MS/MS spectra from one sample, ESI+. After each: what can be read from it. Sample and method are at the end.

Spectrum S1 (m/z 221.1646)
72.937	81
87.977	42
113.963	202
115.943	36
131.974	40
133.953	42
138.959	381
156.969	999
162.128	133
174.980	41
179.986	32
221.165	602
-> Reads as inorganic or metal-containing ion. RT = 8.7 min

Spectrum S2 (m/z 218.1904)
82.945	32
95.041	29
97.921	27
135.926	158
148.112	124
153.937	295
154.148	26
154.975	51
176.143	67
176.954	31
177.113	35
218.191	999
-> Reads as inorganic or metal-containing ion. A better scan would help confirm this. RT = 8.7 min

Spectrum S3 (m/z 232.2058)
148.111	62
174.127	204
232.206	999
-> Likely formula C16H25N ([M+H]+, ion C16H26N+). RT = 8.7 min.
Assigned peaks: 148.111: C10H14N+ (loss of C6H12) | 174.127: C12H16N+ (loss of C4H10) | 232.206: C16H26N+ precursor

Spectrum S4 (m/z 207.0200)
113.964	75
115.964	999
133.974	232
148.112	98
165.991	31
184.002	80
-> Reads as inorganic or metal-containing ion. RT = 8.7 min

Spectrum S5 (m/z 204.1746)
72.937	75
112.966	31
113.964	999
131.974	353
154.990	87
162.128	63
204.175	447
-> Best ion formula, uncertain: C14H22N+. This spectrum alone may not be enough to confirm it. Much of the strong signal is not assigned to this ion. RT = 8.6 min

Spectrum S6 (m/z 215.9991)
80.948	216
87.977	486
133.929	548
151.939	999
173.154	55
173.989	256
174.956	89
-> Reads as inorganic or metal-containing ion. RT = 8.6 min

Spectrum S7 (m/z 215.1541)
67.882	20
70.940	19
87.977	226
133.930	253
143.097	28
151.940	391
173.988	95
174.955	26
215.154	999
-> Reads as inorganic or metal-containing ion. RT = 8.7 min

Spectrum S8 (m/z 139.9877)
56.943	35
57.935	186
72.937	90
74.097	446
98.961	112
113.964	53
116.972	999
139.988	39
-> Reads as inorganic or metal-containing ion. RT = 8.7 min

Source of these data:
Species: Rattus
Mass spectrometer: Q Exactive
Preparation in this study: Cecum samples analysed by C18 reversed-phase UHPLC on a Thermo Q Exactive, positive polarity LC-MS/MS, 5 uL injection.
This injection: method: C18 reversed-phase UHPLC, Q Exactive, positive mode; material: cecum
Study: SEED - Rat Cecum
Tags: SEED, CMI, rat, cecum
Accession: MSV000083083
